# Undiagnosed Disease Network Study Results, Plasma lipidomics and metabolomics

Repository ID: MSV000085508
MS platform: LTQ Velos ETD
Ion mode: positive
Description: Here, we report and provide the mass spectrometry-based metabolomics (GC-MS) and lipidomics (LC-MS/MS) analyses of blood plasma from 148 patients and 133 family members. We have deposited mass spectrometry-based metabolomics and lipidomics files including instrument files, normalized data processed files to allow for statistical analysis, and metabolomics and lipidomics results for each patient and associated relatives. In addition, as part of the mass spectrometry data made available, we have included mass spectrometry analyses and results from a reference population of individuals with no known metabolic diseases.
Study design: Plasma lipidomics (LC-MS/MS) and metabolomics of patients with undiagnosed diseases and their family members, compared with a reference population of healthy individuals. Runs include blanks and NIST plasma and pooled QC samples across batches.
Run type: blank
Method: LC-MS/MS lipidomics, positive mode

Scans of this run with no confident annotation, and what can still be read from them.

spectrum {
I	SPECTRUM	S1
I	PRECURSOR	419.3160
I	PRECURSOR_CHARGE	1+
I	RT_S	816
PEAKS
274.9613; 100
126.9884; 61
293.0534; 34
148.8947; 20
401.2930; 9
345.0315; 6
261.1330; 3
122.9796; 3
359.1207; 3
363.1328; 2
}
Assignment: Best ion formula, uncertain: C26H43O4+. This scan alone may not settle the call. Some main peaks are unassigned, so the spectrum may be mixed.

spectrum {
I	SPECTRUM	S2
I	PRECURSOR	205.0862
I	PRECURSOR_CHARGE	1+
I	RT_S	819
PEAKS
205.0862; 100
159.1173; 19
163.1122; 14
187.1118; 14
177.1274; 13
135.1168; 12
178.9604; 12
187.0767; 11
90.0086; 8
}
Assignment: Best ion formula, uncertain: C12H13O3+. This scan alone may not settle the call.

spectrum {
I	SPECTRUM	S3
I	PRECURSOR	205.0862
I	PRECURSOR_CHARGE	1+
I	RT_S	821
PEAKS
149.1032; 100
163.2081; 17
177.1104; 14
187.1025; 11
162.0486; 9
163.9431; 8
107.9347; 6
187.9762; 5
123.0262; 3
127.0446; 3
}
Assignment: Best ion formula, uncertain: C12H13O3+. This scan alone may not settle the call. Some main peaks are unassigned, so the spectrum may be mixed.

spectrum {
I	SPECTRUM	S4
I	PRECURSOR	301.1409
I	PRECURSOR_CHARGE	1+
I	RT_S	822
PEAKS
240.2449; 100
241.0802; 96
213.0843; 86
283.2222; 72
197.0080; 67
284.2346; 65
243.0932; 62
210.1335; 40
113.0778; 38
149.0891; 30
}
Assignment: Composition C16H22NaO4+; not identified further. This ion alone may not settle the call. Some main peaks are unassigned, so the spectrum may be mixed.

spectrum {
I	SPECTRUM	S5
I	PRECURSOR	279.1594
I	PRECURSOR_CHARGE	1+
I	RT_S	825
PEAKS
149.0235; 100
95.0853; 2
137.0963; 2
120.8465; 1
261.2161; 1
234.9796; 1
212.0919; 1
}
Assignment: Tentatively Dibutyl phthalate, CCCCOC(=O)c1ccccc1C(=O)OCCCC or a related isomer (C16H22O4, [M+H]+). Class: Benzene and substituted derivatives. Estimated probability 0.52.
Peaks: 149.0235 C8H5O3+
Structure candidates for C16H22O4 [M+H]+, most likely first: 52% Dibutyl phthalate, CCCCOC(=O)c1ccccc1C(=O)OCCCC; 7% Diisobutyl phthalate, CC(C)COC(=O)c1ccccc1C(=O)OCC(C)C; 5% MEHP, CCCCC(CC)COC(=O)c1ccccc1C(=O)O; 36% not listed

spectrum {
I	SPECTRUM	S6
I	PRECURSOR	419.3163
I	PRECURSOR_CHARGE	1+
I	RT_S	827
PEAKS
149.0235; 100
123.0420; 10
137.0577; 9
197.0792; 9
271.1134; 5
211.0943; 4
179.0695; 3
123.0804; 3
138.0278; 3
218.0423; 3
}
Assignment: Tentatively (4-formyl-2-methoxyphenyl) octadecanoate, CCCCCCCCCCCCCCCCCC(=O)Oc1ccc(C=O)cc1OC or a related isomer (C26H42O4, [M+H]+). This scan alone may not settle the call. Estimated probability 0.64.
Peaks: 149.0235 C8H5O3+
Structure candidates for C26H42O4 [M+H]+, most likely first: 64% (4-formyl-2-methoxyphenyl) octadecanoate, CCCCCCCCCCCCCCCCCC(=O)Oc1ccc(C=O)cc1OC; 36% not listed

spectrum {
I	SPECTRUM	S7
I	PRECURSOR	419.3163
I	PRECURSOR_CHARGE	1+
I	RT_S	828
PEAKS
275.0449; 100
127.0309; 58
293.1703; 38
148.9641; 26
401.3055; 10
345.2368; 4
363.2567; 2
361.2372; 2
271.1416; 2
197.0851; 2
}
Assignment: Best ion formula, uncertain: C26H43O4+. This scan alone may not settle the call. Some main peaks are unassigned, so the spectrum may be mixed.

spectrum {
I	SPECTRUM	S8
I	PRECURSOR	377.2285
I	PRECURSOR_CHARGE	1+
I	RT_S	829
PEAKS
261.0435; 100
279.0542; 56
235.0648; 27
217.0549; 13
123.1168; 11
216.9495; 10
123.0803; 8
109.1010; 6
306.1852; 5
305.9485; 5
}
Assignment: Fragments with one fitting formula: 123.1168 C9H15+, 109.1010 C8H13+.

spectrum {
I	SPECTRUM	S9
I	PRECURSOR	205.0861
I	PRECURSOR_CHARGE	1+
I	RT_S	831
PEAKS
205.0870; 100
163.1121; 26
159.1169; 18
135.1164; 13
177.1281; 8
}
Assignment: Best ion formula, uncertain: C12H13O3+. This scan alone may not settle the call.

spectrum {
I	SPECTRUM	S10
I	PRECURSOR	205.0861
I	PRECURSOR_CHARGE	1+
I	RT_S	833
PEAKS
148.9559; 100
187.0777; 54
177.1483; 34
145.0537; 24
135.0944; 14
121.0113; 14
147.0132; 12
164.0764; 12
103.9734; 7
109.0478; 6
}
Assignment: Best ion formula, uncertain: C12H13O3+. This scan alone may not settle the call. Some main peaks are unassigned, so the spectrum may be mixed.

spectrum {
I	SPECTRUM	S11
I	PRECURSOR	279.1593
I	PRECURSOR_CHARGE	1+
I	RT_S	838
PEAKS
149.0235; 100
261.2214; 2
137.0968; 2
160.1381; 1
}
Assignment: Tentatively Dibutyl phthalate, CCCCOC(=O)c1ccccc1C(=O)OCCCC or a related isomer (C16H22O4, [M+H]+). Class: Benzene and substituted derivatives. Estimated probability 0.52.
Peaks: 149.0235 C8H5O3+
Structure candidates for C16H22O4 [M+H]+, most likely first: 52% Dibutyl phthalate, CCCCOC(=O)c1ccccc1C(=O)OCCCC; 7% Diisobutyl phthalate, CC(C)COC(=O)c1ccccc1C(=O)OCC(C)C; 5% MEHP, CCCCC(CC)COC(=O)c1ccccc1C(=O)O; 36% not listed

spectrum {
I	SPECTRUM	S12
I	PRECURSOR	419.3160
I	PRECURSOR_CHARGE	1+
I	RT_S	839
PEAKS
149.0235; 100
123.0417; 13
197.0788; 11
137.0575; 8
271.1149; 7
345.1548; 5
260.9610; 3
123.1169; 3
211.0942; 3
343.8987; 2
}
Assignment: Likely formula C26H42O4 ([M+H]+, ion C26H43O4+). Class: Benzene and substituted derivatives. This scan alone may not settle the call. Estimated probability 0.76.
Peaks: 149.0235 C8H5O3+
Structure candidates for C26H42O4 [M+H]+, most likely first: 7% Diisononyl phthalate, CC(C)CCCCCCOC(=O)c1ccccc1C(=O)OCCCCCCC(C)C; 4% Octyl decyl phthalate, CCCCCCCCCCOC(=O)c1ccccc1C(=O)OCCCCCCCC; 3% Di(2-nonyl) phthalate, CCCCCCCC(C)OC(=O)c1ccccc1C(=O)OC(C)CCCCCCC; 86% not listed

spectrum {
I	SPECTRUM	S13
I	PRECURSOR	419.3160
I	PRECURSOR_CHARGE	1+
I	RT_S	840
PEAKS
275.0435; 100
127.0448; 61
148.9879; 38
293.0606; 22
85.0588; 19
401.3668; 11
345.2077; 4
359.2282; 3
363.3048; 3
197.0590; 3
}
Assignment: Best ion formula, uncertain: C26H43O4+. This scan alone may not settle the call. Some main peaks are unassigned, so the spectrum may be mixed.

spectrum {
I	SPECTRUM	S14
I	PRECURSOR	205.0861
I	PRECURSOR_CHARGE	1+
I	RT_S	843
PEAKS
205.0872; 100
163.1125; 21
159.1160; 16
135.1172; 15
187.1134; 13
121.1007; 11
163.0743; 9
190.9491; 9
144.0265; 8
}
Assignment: Best ion formula, uncertain: C12H13O3+. This scan alone may not settle the call.

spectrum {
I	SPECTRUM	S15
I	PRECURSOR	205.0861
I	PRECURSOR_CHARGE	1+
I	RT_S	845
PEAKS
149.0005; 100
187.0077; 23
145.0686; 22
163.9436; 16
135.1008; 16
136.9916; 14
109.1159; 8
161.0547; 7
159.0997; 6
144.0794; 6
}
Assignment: Best ion formula, uncertain: C12H13O3+. This scan alone may not settle the call. Some main peaks are unassigned, so the spectrum may be mixed.

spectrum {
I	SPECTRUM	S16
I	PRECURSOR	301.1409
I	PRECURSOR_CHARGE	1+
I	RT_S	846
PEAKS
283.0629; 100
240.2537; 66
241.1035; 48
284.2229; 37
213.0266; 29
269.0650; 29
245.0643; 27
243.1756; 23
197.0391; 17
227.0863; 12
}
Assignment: Best ion formula, uncertain: C16H22NaO4+. This scan alone may not settle the call. Some main peaks are unassigned, so the spectrum may be mixed.

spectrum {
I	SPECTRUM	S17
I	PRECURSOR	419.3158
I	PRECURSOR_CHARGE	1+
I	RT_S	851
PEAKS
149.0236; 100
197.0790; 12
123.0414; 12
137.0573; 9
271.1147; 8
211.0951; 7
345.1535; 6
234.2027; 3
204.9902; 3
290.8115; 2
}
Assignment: Best ion formula, uncertain: C26H43O4+. Class: Benzene and substituted derivatives. This scan alone may not settle the call. Estimated probability 0.90.
Peaks: 149.0236 C8H5O3+; 211.0951 C11H15O4+

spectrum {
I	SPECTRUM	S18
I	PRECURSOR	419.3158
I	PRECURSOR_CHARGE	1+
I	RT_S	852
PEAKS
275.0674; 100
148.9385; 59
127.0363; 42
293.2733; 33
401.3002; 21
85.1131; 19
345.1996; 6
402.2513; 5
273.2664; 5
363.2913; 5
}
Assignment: Best ion formula, uncertain: C26H43O4+. Some main peaks are unassigned, so the spectrum may be mixed.

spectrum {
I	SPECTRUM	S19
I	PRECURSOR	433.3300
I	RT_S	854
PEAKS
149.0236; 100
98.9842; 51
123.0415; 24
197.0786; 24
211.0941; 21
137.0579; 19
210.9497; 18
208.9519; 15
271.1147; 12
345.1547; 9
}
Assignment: Best ion formula, uncertain: C27H45O4+. This scan alone may not settle the call.

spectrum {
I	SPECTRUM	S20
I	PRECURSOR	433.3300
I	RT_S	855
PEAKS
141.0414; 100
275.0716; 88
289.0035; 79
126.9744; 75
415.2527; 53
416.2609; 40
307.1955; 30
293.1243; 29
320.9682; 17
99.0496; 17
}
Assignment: Best ion formula, uncertain: C27H45O4+. This scan alone may not settle the call. Some main peaks are unassigned, so the spectrum may be mixed.

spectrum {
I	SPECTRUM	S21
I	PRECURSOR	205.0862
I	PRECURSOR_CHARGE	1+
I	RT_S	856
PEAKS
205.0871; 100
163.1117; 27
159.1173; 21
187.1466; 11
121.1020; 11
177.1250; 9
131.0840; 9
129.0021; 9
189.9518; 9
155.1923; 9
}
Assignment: Best ion formula, uncertain: C12H13O3+. This scan alone may not settle the call.

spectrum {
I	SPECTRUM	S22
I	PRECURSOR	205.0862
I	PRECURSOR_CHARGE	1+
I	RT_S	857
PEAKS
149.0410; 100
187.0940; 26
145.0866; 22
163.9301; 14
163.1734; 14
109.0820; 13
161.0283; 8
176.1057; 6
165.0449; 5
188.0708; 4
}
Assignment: Best ion formula, uncertain: C12H13O3+. This scan alone may not settle the call. Some main peaks are unassigned, so the spectrum may be mixed.

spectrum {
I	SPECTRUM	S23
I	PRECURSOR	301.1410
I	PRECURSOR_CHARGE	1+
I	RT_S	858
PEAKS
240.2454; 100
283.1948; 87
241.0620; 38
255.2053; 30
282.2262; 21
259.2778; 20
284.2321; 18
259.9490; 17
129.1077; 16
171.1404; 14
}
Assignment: Best ion formula, uncertain: C16H22NaO4+. This scan alone may not settle the call. Some main peaks are unassigned, so the spectrum may be mixed.

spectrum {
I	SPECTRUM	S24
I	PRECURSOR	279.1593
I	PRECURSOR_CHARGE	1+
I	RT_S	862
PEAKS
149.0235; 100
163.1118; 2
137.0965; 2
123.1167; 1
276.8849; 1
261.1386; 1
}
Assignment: Tentatively Dibutyl phthalate, CCCCOC(=O)c1ccccc1C(=O)OCCCC or a related isomer (C16H22O4, [M+H]+). Estimated probability 0.52.
Peaks: 149.0235 C8H5O3+
Structure candidates for C16H22O4 [M+H]+, most likely first: 52% Dibutyl phthalate, CCCCOC(=O)c1ccccc1C(=O)OCCCC; 7% Diisobutyl phthalate, CC(C)COC(=O)c1ccccc1C(=O)OCC(C)C; 5% MEHP, CCCCC(CC)COC(=O)c1ccccc1C(=O)O; 36% not listed

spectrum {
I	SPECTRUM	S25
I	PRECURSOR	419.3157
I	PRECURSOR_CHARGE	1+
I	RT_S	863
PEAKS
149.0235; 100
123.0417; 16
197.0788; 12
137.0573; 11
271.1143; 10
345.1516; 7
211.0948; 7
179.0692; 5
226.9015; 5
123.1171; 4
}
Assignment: Composition C26H43O4+; not identified further. Class: Benzene and substituted derivatives. This scan alone may not settle the call. Estimated probability 0.92.
Peaks: 123.1171 C9H15+; 149.0235 C8H5O3+; 179.0692 C10H11O3+

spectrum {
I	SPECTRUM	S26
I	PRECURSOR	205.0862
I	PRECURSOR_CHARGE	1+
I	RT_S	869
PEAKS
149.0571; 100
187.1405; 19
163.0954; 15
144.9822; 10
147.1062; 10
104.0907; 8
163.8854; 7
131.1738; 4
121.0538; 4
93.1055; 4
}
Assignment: Best ion formula, uncertain: C12H13O3+. This scan alone may not settle the call. Some main peaks are unassigned, so the spectrum may be mixed.

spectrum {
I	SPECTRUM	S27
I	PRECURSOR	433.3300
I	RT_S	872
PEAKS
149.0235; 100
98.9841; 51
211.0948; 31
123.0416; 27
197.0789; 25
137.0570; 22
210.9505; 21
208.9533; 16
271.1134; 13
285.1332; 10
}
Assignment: Best ion formula, uncertain: C27H45O4+. This scan alone may not settle the call.

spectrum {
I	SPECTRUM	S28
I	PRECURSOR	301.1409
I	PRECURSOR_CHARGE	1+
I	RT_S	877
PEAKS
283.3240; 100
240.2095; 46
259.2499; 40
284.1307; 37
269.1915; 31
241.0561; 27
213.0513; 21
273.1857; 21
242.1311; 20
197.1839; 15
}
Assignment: Composition C16H22NaO4+; not identified further. This ion alone may not settle the call. Some main peaks are unassigned, so the spectrum may be mixed.

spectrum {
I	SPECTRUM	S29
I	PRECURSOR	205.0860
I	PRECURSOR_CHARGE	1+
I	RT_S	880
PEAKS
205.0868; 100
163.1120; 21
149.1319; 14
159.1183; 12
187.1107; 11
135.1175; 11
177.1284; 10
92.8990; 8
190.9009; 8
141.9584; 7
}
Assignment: Best ion formula, uncertain: C12H13O3+. This scan alone may not settle the call.

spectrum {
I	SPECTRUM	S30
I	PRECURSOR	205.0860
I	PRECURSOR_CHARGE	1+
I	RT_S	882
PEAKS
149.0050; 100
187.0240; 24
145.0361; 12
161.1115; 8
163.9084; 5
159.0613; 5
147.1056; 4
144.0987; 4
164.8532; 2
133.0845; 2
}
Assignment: Best ion formula, uncertain: C12H13O3+. This scan alone may not settle the call. Some main peaks are unassigned, so the spectrum may be mixed.
